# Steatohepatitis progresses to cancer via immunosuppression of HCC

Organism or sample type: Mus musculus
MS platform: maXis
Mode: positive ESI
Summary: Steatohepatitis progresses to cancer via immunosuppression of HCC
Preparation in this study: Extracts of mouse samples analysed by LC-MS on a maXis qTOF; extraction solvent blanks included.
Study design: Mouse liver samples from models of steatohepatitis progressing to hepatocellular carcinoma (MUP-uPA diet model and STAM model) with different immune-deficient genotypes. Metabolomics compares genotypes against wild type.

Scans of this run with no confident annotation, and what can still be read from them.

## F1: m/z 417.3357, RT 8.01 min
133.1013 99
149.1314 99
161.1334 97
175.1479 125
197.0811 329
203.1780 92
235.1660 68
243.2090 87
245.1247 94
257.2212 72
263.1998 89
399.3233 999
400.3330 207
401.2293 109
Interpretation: Composition C27H45O3+; not identified further.

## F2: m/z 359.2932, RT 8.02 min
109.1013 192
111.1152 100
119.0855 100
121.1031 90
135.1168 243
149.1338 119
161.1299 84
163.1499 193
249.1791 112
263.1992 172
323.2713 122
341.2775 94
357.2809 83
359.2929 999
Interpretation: Composition C24H39O2+; not identified further.

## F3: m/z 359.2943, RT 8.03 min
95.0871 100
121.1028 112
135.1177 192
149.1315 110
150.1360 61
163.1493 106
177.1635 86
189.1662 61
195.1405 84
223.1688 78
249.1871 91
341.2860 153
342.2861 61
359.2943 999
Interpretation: Tentatively Lithocholic acid, CC(CCC(=O)O)C1CCC2C3CCC4CC(O)CCC4(C)C3CCC12C (C24H40O3, [M+H-H2O]+).

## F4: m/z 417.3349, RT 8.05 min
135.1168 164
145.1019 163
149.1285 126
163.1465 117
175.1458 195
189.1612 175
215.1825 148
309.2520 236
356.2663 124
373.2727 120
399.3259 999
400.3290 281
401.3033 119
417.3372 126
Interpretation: Composition C27H45O3+; not identified further.

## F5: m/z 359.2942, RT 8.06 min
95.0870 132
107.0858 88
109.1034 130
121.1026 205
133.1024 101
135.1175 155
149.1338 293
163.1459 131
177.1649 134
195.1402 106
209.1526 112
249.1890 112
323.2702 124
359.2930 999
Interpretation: Composition C24H39O2+; not identified further.

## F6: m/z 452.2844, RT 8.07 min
81.0717 163
95.0884 120
109.1022 164 C8H13+
120.0118 109 C3H6NO2S+
121.1010 187 C9H13+
123.1164 126 C9H15+
135.1160 131 C10H15+
138.0245 197
162.0217 999 C5H8NO3S+
163.1481 95 C12H19+
180.0335 918 C5H10NO4S+
182.0282 100 C8H8NO2S+
191.1804 128 C14H23+
450.3601 231
Interpretation: Tentatively CC(=O)NC(CS(=O)CC=C(C)CCC=C(C)CCC=C(C)CCC=C(C)C)C(=O)O (C25H41NO4S, [M+H]+). Estimated probability 0.53.
Chance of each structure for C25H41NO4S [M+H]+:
  CC(=O)NC(CS(=O)CC=C(C)CCC=C(C)CCC=C(C)CCC=C(C)C)C(=O)O (0.53)
  something else (0.47)

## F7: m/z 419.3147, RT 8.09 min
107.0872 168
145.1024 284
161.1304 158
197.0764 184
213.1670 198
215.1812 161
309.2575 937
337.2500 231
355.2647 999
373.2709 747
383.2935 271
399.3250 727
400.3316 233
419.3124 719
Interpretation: Mass differences fit 2 H2O to 383.2935. Formula: undetermined. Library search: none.

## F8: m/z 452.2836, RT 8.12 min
81.0710 141
95.0865 86 C7H11+
109.1002 108
121.0991 170
123.1158 123
135.1170 99 C10H15+
138.0207 131
149.1327 111 C11H17+
162.0214 677 C5H8NO3S+
163.1480 99 C12H19+
180.0327 999 C5H10NO4S+
217.1917 112
280.2990 374 C19H38N+ (C6H4O4S lost)
450.3578 101
Interpretation: Tentatively CC(=O)NC(CS(=O)CC=C(C)CCC=C(C)CCC=C(C)CCC=C(C)C)C(=O)O (C25H41NO4S, [M+H]+). Estimated probability 0.52.
Chance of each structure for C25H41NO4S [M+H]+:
  CC(=O)NC(CS(=O)CC=C(C)CCC=C(C)CCC=C(C)CCC=C(C)C)C(=O)O (0.52)
  something else (0.48)

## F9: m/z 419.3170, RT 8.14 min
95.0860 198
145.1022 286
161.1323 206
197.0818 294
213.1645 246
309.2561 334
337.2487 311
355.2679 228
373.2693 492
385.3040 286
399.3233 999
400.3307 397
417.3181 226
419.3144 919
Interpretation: Ion formula probably C26H43O4+. This scan alone may not settle the call. Much of the strong signal is not assigned to this ion.

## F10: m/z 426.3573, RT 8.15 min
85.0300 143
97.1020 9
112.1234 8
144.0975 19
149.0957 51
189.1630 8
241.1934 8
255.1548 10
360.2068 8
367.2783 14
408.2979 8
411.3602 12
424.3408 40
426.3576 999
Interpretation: Composition C25H48NO4+; not identified further.

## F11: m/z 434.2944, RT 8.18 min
120.0116 171 C3H6NO2S+
122.0289 99
132.0489 83
150.0585 195 C5H12NO2S+
178.0537 146 C6H12NO3S+
179.0373 530 C6H11O4S+
196.0640 685 C6H14NO4S+
256.2641 99 C16H34NO+ (C6H10O4S lost)
280.2606 121
326.2696 262 C19H36NO3+ (C3H8O2S lost)
355.2542 86
358.2386 999
414.3006 137
434.2931 884 C22H44NO5S+ (precursor)
Interpretation: C22H44NO5S+; most likely C22H43NO5S as [M+H]+. No structure assigned. This scan alone may not settle the call. Estimated probability 0.70.
Chance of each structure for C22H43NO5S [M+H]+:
  CCCCCCCCCCCCCCCC(=O)NC(CSCC(O)CO)C(=O)O (0.28)
  CCCCCCCCCCCCCCCC(=O)NC(CSC(C)C(O)O)C(=O)O (0.04)
  4-ethylsulfonyl-2-(hexadecanoylamino)butanoic acid, CCCCCCCCCCCCCCCC(=O)NC(CCS(=O)(=O)CC)C(=O)O (0.03)
  CCCCCCCCCCCCCCCC(=O)NC(CSC(CO)CO)C(=O)O (0.03)
  something else (0.62)

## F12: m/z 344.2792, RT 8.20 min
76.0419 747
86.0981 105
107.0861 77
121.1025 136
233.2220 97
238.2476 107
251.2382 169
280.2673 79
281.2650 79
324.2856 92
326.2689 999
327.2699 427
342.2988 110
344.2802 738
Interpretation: Composition C19H38NO4+; not identified further.

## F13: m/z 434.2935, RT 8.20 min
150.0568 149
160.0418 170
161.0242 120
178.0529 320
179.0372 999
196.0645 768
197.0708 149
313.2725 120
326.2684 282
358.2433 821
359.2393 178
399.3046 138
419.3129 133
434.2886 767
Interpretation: Formula: undetermined. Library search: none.

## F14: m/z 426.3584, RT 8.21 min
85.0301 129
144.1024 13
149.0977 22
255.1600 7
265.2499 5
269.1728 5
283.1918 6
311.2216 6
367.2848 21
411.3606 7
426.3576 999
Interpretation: Composition C25H48NO4+; not identified further. This scan alone may not settle the call.

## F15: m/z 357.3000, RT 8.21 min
83.0881 261
97.1021 194 C7H13+
109.1023 242 C8H13+
135.1162 200 C10H15+
149.1331 270 C11H17+
163.1482 168 C12H19+ (C9H22O4 lost)
247.2389 192
249.1894 163
265.2533 999 C18H33O+ (C3H8O3 lost)
266.2560 211
284.2689 168
339.2894 795 C21H39O3+ (H2O lost)
341.2952 270
357.2969 168 C21H41O4+ (precursor)
Interpretation: Composition C21H41O4+; not identified further. Estimated probability 1.00.

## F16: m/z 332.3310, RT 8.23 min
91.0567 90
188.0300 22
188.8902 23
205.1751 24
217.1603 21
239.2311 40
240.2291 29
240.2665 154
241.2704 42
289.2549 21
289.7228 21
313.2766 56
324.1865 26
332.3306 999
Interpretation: Ion formula probably C23H42N+.

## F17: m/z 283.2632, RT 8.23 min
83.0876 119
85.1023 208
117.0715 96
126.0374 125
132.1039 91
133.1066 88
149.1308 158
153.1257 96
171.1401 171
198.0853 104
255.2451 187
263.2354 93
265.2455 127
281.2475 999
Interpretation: Ion formula probably C18H35O2+.

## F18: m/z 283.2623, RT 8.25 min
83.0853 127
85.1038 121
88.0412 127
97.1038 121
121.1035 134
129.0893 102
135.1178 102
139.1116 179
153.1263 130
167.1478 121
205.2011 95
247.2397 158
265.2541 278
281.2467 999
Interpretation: Composition C18H35O2+; not identified further.

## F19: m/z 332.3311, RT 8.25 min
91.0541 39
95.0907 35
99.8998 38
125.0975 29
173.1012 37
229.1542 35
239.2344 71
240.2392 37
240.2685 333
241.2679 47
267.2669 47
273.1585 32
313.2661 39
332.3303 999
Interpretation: Tentatively Benzyl-dimethyl-tetradecylammonium, CCCCCCCCCCCCCC[N+](C)(C)Cc1ccccc1 or a related isomer (C23H42N, [M]+).

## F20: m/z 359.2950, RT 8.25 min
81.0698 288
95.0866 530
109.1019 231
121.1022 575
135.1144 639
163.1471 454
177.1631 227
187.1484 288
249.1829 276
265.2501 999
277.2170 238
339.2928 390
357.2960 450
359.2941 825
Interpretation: Ion formula probably C24H39O2+.

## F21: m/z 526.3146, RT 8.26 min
88.0413 183
106.0505 206 C3H8NO3+
155.0108 82 C3H8O5P+
173.0206 49 C3H10O6P+
184.0730 569 C5H15NO4P+
185.0752 37
341.3049 999 C21H41O3+ (C3H8NO6P lost)
342.3078 182
354.2981 94
421.2718 239 C21H42O6P+ (C3H7NO3 lost)
508.3035 257 C24H47NO8P+ (H2O lost)
509.3077 53
524.3701 310
526.3145 523 C24H49NO9P+ (precursor)
Interpretation: Tentatively the lipid LPS 18:0 (C24H48NO9P, [M+H]+). Estimated probability 0.56.

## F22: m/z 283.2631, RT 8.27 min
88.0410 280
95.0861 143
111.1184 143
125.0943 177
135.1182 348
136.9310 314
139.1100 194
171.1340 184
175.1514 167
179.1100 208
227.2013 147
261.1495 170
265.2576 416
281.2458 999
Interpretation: Ion formula probably C18H35O2+. Much of the strong signal is not assigned to this ion.

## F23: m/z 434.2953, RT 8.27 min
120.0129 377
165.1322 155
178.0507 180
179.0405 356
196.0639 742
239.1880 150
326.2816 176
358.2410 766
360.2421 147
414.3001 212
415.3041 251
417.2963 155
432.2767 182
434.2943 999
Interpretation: Ion formula probably C22H44NO5S+. This scan alone may not settle the call.

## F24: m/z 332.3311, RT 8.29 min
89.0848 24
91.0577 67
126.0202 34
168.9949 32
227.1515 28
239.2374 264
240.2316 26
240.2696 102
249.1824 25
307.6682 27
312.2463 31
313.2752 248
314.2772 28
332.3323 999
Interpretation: Ion formula probably C23H42N+.

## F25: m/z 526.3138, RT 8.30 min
88.0416 172
106.0500 147 C3H8NO3+
125.0002 61 C2H6O4P+
155.0101 101 C3H8O5P+
173.0228 88
184.0729 967 C5H15NO4P+
341.3040 999 C21H41O3+ (C3H8NO6P lost)
342.3083 211
354.2970 148
421.2708 167 C21H42O6P+ (C3H7NO3 lost)
508.2979 107
509.3095 81
524.3716 348
526.3131 422 C24H49NO9P+ (precursor)
Interpretation: Tentatively the lipid LPS 18:0 (C24H48NO9P, [M+H]+). Estimated probability 0.56.

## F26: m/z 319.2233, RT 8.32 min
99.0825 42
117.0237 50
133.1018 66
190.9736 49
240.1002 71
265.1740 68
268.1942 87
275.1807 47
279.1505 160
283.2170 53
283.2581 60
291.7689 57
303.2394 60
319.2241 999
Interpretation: Composition C18H32NaO3+; not identified further. Another ion of the same compound would help confirm this.

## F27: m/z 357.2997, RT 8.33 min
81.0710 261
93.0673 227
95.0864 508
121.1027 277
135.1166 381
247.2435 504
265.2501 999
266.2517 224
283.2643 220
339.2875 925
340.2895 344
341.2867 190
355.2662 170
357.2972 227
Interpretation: Composition C21H41O4+; not identified further.

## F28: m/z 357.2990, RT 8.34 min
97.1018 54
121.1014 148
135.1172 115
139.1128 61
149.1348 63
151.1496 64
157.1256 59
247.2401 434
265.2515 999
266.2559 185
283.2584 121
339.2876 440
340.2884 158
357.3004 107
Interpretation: Composition C21H41O4+; not identified further. This scan alone may not settle the call.

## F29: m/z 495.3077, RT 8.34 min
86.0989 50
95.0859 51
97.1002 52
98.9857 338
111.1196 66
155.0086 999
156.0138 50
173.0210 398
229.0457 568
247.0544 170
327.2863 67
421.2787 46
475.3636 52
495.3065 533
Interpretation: Composition C24H48O8P+; not identified further. This scan alone may not settle the call.
